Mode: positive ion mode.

Scan(id="S1", precursor_mz=360.1797, mass=[105.0326, 106.0376, 163.0760, 164.0768, 313.2044, 331.2197, 333.2424], height=[999, 201, 512, 70, 56, 54, 74], ann=["C7H5O+", "", "", "", "", "", ""])
Call: Best ion formula, uncertain: C20H26NO5+. A better scan would help confirm this. Estimated probability 0.87. Eluted at 5 s.

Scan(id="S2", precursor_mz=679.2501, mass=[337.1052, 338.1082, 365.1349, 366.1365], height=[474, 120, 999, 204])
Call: Ranked ion formulas (unconfirmed): C38H40NaO10+ (100% of fragment height). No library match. Eluted at 8 s.

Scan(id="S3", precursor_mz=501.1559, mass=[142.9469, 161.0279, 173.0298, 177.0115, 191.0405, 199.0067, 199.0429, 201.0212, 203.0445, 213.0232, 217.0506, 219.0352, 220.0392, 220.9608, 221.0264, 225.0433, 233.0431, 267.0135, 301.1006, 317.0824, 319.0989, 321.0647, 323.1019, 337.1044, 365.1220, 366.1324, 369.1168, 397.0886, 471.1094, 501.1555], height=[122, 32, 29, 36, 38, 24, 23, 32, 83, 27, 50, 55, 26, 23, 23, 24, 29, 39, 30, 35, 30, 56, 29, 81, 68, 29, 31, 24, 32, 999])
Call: Best ion formula, uncertain: C20H30NaO13+. A better scan would help confirm this. Eluted at 18 s.

Scan(id="S4", precursor_mz=360.1796, mass=[105.0332, 106.0380, 163.0753, 164.0780], height=[999, 141, 334, 47], ann=["C7H5O+", "", "C10H11O2+", ""])
Call: Best ion formula, uncertain: C20H26NO5+. Estimated probability 0.63. Eluted at 39 s.
Structure candidates for C20H22O5 [M+NH4]+, most likely first: Di(propylene glycol) dibenzoate, CC(COCC(C)OC(=O)c1ccccc1)OC(=O)c1ccccc1 0.29; 2-(2-benzoyloxypropoxy)propyl benzoate, CC(COC(=O)c1ccccc1)OCC(C)OC(=O)c1ccccc1 0.19; 2-(1-benzoyloxypropan-2-yloxy)propyl benzoate, CC(COC(=O)c1ccccc1)OC(C)COC(=O)c1ccccc1 0.06; 3-(3-benzoyloxypropoxy)propyl benzoate, O=C(OCCCOCCCOC(=O)c1ccccc1)c1ccccc1 0.04; other 0.42

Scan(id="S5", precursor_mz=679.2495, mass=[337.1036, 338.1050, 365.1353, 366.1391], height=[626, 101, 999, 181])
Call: Ranked ion formulas (unconfirmed): C33H44O13P+ (100% of fragment height); C38H40NaO10+ (100% of fragment height). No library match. Eluted at 40 s.

Scan(id="S6", precursor_mz=360.1813, mass=[105.0339, 105.0600, 106.0366, 163.0751, 164.0783, 179.0232], height=[999, 56, 120, 605, 100, 59], ann=["C7H5O+", "", "", "C10H11O2+", "", ""])
Call: The ion is C20H26NO5+. A better scan would help confirm this. Estimated probability 0.97. Eluted at 72 s.

Scan(id="S7", precursor_mz=575.2231, mass=[225.0670, 233.0796, 234.0880, 243.0958, 256.0638, 261.0764, 261.1059, 269.9330, 291.0368, 295.0467, 327.0537, 337.1031, 338.1100, 347.8036, 364.7580, 365.1362, 365.1844, 366.1317, 398.8864, 417.3271, 419.0291, 492.0373, 521.8821, 532.0160], height=[52, 63, 48, 66, 59, 64, 400, 53, 62, 60, 86, 770, 402, 52, 75, 999, 61, 291, 51, 66, 51, 63, 64, 56], ann=["", "C13H13O4+", "", "", "", "", "", "", "", "", "", "C18H18NaO5+", "C18H19NaO5+•", "", "", "", "", "C18H22O8+•", "", "", "", "", "", ""])
Call: Ion C31H36NaO9+, likely [M+Na]+ of C31H36O9; structure open. Estimated probability 0.77. Eluted at 74 s.

Scan(id="S8", precursor_mz=360.1801, mass=[105.0331, 105.0627, 163.0744, 189.0511], height=[999, 105, 368, 62], ann=["C7H5O+", "", "C10H11O2+", ""])
Call: Best ion formula, uncertain: C20H26NO5+. Estimated probability 0.68. Eluted at 105 s.

Scan(id="S9", precursor_mz=315.1215, mass=[105.0333, 106.0361, 149.0591, 150.0630], height=[999, 93, 936, 138], ann=["C7H5O+", "", "C9H9O2+", ""])
Call: Tentatively Diethylene glycol dibenzoate, O=C(OCCOCCOC(=O)c1ccccc1)c1ccccc1 (C18H18O5, [M+H]+). A better scan would help confirm this. Estimated probability 0.68. Eluted at 130 s.
Structure candidates for C18H18O5 [M+H]+, most likely first: Diethylene glycol dibenzoate, O=C(OCCOCCOC(=O)c1ccccc1)c1ccccc1 0.68; other 0.32

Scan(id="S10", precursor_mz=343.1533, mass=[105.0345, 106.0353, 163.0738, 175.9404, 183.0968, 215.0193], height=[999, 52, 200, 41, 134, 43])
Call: The ion is C20H23O5+. A better scan would help confirm this. Eluted at 132 s.

Scan(id="S11", precursor_mz=360.1807, mass=[105.0335, 117.0708, 163.0758, 185.9317, 226.9561, 285.9377, 303.2810, 312.9373, 313.2031, 331.2118, 333.1912, 339.2454, 345.2701], height=[999, 64, 550, 56, 50, 56, 43, 55, 69, 131, 46, 65, 56], ann=["C7H5O+", "", "C10H11O2+", "", "", "", "", "", "", "", "", "", ""])
Call: The ion is C20H26NO5+. A better scan would help confirm this. Estimated probability 0.91. Eluted at 138 s.

Scan(id="S12", precursor_mz=343.1531, mass=[105.0336, 105.0689, 106.0360, 135.0411, 142.9320, 163.0756, 165.0816, 181.0157, 189.0595, 203.0587, 210.8893, 217.0661, 264.9205, 272.9685, 303.2123, 337.1253, 341.2538], height=[999, 48, 120, 55, 65, 371, 47, 41, 54, 41, 47, 43, 53, 52, 43, 41, 66], ann=["C7H5O+", "C8H9+", "", "", "", "C10H11O2+", "", "", "", "", "", "", "", "", "", "", ""])
Call: Likely Di(propylene glycol) dibenzoate, CC(COCC(C)OC(=O)c1ccccc1)OC(=O)c1ccccc1 or a close isomer (C20H22O5, [M+H]+). Estimated probability 0.86. Eluted at 163 s.
Structure candidates for C20H22O5 [M+H]+, most likely first: Di(propylene glycol) dibenzoate, CC(COCC(C)OC(=O)c1ccccc1)OC(=O)c1ccccc1 0.29; 2-(2-benzoyloxypropoxy)propyl benzoate, CC(COC(=O)c1ccccc1)OCC(C)OC(=O)c1ccccc1 0.15; 3-(3-benzoyloxypropoxy)propyl benzoate, O=C(OCCCOCCCOC(=O)c1ccccc1)c1ccccc1 0.11; 2-(1-benzoyloxypropan-2-yloxy)propyl benzoate, CC(COC(=O)c1ccccc1)OC(C)COC(=O)c1ccccc1 0.06; other 0.39

Scan(id="S13", precursor_mz=539.2211, mass=[89.0193, 103.0149, 142.9968, 149.0508, 181.0332, 198.0131, 201.1276, 207.0946, 223.0906, 225.1105, 227.0935, 246.8764, 263.0860, 274.9799, 298.9061, 312.0737, 329.1211, 336.0059, 336.1479, 337.0291, 337.1034, 337.2542, 338.1084, 342.2149, 362.0294, 371.0739, 373.0646, 385.8898, 393.0726, 405.0826, 441.1246, 479.0841, 483.1645, 488.0943, 507.9513, 522.1038], height=[81, 56, 52, 77, 61, 76, 60, 46, 143, 99, 66, 47, 56, 66, 57, 52, 64, 79, 66, 86, 999, 74, 184, 46, 52, 52, 55, 52, 59, 49, 67, 61, 48, 56, 44, 44], ann=["", "C5H4NaO+", "C5H3O5+", "", "C5H9O7+", "", "C14H17O+", "", "", "C12H17O4+", "", "", "C21H11+", "", "", "", "", "", "", "", "C18H18NaO5+", "", "", "", "", "", "", "", "", "", "", "", "", "", "", ""])
Call: Best ion formula, uncertain: C28H36NaO9+. A better scan would help confirm this. Estimated probability 0.80. Eluted at 166 s.

Scan(id="S14", precursor_mz=360.1791, mass=[105.0330, 106.0303, 134.1207, 163.0743, 164.0791, 165.0804, 175.0226, 219.0549, 295.1899], height=[999, 43, 51, 549, 112, 47, 58, 42, 43], ann=["C7H5O+", "", "", "C10H11O2+", "", "", "", "", ""])
Call: The ion is C20H26NO5+. A better scan would help confirm this. Estimated probability 0.94. Eluted at 170 s.

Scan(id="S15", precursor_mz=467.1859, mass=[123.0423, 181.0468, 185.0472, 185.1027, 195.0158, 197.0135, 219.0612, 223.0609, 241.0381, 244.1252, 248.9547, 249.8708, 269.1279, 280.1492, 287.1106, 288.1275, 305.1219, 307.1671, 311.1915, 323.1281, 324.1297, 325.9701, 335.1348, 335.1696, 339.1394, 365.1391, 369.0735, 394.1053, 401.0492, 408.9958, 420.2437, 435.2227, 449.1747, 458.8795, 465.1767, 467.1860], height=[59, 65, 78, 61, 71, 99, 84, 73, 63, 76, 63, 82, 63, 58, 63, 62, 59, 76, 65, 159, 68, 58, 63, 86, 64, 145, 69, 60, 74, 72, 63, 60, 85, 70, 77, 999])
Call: Best ion formula, uncertain: C21H32NaO10+. A better scan would help confirm this. Eluted at 176 s.

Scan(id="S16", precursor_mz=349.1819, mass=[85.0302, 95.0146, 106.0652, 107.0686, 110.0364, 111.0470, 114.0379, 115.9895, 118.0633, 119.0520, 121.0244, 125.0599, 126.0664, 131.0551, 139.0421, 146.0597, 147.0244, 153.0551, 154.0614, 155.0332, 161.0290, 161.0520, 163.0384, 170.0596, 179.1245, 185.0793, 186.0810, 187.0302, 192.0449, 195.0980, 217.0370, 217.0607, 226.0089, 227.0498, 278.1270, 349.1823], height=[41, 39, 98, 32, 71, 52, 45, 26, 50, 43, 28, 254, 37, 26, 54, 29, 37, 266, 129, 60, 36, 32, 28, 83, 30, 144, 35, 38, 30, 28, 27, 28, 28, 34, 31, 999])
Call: Best ion formula, uncertain: C14H30NaO8+. This ion alone may not settle the call. Eluted at 182 s.

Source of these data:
Organism or sample type: Homo sapiens
Acquired on: maXis
Study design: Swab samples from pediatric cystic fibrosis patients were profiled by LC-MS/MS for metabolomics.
This injection: method: maXis LC-MS/MS; clinical group: pediatric cystic fibrosis
Study: Pediatric CF samples
